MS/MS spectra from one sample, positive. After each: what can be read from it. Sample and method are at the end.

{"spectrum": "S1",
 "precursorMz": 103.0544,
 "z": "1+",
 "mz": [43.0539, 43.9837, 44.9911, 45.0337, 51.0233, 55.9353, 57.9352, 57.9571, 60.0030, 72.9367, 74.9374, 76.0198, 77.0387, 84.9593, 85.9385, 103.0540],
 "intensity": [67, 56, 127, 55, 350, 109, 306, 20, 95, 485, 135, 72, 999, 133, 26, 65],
 "annotation": ["", "", "", "", "C4H3+ (C4H4 lost)", "", "", "", "", "", "", "", "C6H5+ (C2H2 lost)", "", "", "precursor"]}
Assignment: Tentative composition C8H7+. This spectrum alone may not be enough to confirm it.

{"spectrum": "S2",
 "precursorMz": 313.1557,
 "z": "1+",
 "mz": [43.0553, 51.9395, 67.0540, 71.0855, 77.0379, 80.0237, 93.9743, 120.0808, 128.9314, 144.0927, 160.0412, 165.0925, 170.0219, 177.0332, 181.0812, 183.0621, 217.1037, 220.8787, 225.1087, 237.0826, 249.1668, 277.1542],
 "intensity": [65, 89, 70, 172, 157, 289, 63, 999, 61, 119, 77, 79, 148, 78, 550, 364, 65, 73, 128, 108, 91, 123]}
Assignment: Low-mass fragments fit 120.0808 C8H10N+, 80.0237 C3H2N3+, 77.0379 C6H5+, 71.0855 C5H11+, 67.0540 C5H7+. Commonly read as 120.0808 (phenylalanine immonium), though other structures fit.

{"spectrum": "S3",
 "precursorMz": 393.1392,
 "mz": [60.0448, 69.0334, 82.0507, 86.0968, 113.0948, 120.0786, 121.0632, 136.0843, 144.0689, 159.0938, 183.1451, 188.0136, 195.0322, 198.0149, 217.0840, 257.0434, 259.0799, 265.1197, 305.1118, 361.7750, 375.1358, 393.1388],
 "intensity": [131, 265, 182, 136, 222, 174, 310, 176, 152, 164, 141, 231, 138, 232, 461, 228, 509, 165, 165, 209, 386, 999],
 "annotation": ["C2H6NO+", "C4H5O+", "", "C5H12N+", "", "", "C6H7N3+•", "", "C9H8N2+•", "", "", "", "", "C6H4N3O5+", "C11H11N3O2+•", "C14H9O5+", "C11H15O7+", "C16H15N3O+•", "C15H17N2O5+ (C2H4N2O2 lost)", "", "", "precursor"]}
Assignment: Tentative composition C17H21N4O7+.
Ranked candidates for C17H20N4O7 [M+H]+: Cc1cc2nc3c(=O)[nH]c(=O)nc-3n(CC(O)C(O)C(O)CO)c2cc1CO, p=30%; none of these, p=70%

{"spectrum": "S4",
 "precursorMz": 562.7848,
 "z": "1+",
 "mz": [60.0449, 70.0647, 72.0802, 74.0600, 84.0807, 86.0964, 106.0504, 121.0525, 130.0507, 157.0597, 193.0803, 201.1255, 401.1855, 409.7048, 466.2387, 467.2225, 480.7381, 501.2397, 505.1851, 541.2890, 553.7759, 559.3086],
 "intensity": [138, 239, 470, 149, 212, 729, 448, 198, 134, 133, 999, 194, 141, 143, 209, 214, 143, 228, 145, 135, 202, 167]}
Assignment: Low-mass fragments fit 157.0597 C6H9N2O3+, 106.0504 C3H8NO3+, 86.0964 C5H12N+, 84.0807 C5H10N+, 74.0600 C3H8NO+, 72.0802 C4H10N+, 70.0647 C4H8N+, 60.0449 C2H6NO+. Commonly read as 86.0964 (leucine or isoleucine immonium), 84.0807 (lysine or pipecolate immonium), 70.0647 (proline immonium), though other structures fit.

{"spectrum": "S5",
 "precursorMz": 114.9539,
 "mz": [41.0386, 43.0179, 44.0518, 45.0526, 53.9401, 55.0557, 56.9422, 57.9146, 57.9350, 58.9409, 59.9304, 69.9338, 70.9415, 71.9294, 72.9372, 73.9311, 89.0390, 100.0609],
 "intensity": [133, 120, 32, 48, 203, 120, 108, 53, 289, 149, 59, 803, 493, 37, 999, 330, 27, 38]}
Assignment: Likely inorganic or metal-containing ion.

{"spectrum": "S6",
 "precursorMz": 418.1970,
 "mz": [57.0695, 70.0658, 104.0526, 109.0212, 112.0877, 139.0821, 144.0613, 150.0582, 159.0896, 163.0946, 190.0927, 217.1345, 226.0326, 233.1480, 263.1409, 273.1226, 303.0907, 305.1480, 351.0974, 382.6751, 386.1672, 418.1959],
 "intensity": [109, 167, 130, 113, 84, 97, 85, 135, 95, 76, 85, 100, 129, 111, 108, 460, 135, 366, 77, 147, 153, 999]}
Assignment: Low-mass fragments fit 70.0658 C4H8N+, 57.0695 C4H9+. Commonly read as 70.0658 (proline immonium), though other structures fit.

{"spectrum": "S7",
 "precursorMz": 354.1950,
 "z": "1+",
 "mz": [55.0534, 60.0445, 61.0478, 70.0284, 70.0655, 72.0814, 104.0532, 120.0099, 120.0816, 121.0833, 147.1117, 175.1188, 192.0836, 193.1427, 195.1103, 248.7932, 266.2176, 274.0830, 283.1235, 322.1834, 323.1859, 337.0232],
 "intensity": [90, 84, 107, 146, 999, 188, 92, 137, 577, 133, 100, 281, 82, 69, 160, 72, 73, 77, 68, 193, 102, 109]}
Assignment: Low-mass fragments fit 72.0814 C4H10N+, 70.0655 C4H8N+, 70.0284 C3H4NO+, 60.0445 C2H6NO+, 55.0534 C4H7+. Commonly read as 70.0655 (proline immonium), though other structures fit.

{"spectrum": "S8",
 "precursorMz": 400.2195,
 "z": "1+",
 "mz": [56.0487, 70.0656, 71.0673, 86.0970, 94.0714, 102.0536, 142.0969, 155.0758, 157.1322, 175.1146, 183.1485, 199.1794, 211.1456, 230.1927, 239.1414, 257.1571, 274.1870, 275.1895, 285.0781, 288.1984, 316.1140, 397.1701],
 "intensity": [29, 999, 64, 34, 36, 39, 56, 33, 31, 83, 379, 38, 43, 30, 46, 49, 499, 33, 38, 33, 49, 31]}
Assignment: Low-mass fragments fit 142.0969 C6H12N3O+, 70.0656 C4H8N+. Commonly read as 70.0656 (proline immonium), though other structures fit.

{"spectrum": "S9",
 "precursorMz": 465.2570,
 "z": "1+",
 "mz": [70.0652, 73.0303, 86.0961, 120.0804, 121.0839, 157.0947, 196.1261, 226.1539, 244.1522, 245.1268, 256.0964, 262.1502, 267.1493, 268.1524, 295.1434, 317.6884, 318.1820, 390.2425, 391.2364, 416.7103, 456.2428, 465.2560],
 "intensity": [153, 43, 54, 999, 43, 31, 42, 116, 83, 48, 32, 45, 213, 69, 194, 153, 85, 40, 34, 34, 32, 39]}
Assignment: Low-mass fragments fit 120.0804 C8H10N+, 86.0961 C5H12N+, 70.0652 C4H8N+. Commonly read as 120.0804 (phenylalanine immonium), 70.0652 (proline immonium), though other structures fit.

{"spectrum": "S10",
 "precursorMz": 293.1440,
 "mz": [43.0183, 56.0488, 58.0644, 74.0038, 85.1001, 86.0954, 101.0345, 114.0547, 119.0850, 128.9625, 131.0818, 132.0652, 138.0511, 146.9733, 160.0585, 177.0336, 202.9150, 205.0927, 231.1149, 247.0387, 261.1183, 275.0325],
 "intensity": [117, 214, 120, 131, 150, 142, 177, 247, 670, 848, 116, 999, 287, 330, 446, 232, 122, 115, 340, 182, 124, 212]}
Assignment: Neutral losses: CH4O to 261.1183. Low-mass fragments fit 132.0652 C5H10NO3+, 114.0547 C5H8NO2+, 101.0345 C3H5N2O2+, 58.0644 C3H8N+, 56.0488 C3H6N+, 43.0183 C2H3O+.

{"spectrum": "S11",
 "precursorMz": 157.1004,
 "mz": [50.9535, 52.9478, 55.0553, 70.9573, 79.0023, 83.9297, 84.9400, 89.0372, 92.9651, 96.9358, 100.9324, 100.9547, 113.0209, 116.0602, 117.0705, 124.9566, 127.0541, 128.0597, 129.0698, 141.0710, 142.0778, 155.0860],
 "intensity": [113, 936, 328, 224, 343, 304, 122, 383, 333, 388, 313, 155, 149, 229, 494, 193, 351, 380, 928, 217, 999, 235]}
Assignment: Tentative composition C12H13+. Much of the strong signal is not assigned to this ion.

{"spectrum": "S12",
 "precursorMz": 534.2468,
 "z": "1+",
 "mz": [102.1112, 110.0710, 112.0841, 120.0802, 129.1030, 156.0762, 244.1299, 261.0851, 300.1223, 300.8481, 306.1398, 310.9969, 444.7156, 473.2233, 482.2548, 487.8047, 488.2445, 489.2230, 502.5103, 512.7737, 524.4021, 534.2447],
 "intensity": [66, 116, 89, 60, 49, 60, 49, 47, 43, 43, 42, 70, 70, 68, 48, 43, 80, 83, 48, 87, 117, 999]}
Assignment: Low-mass fragments fit 156.0762 C6H10N3O2+, 120.0802 C8H10N+, 110.0710 C5H8N3+. Commonly read as 120.0802 (phenylalanine immonium), 110.0710 (histidine immonium), though other structures fit.

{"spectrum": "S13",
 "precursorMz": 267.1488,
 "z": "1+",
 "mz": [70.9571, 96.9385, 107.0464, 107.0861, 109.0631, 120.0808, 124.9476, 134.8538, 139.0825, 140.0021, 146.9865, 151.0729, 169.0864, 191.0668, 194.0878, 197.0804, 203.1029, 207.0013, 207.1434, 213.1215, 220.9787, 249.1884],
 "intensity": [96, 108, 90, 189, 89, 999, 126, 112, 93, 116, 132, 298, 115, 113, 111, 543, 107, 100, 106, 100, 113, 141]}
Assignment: Tentative composition C17H19N2O+. Much of the strong signal is not assigned to this ion.

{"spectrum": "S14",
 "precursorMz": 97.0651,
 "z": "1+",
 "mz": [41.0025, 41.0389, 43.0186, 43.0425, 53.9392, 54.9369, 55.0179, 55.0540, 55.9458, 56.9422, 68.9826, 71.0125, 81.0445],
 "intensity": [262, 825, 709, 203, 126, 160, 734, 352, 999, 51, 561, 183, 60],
 "annotation": ["C2HO+ (C4H8 lost)", "C3H5+ (C3H4O lost)", "C2H3O+ (C4H6 lost)", "", "", "", "C3H3O+ (C3H6 lost)", "C4H7+ (C2H2O lost)", "", "", "", "", ""]}
Assignment: C6H9O+; most likely C6H8O as [M+H]+. No structure assigned.

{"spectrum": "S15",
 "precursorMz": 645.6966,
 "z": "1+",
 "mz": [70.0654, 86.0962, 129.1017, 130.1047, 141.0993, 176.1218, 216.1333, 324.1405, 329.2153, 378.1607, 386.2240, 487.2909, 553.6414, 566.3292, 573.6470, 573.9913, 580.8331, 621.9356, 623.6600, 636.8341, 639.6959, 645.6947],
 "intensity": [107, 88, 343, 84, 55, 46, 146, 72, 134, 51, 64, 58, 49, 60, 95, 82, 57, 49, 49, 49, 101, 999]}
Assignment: Low-mass fragments fit 86.0962 C5H12N+, 70.0654 C4H8N+. Commonly read as 86.0962 (leucine or isoleucine immonium), 70.0654 (proline immonium), though other structures fit.

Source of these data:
Organism: Homo sapiens
Acquired on: 6545 Q-TOF LC/MS
Study: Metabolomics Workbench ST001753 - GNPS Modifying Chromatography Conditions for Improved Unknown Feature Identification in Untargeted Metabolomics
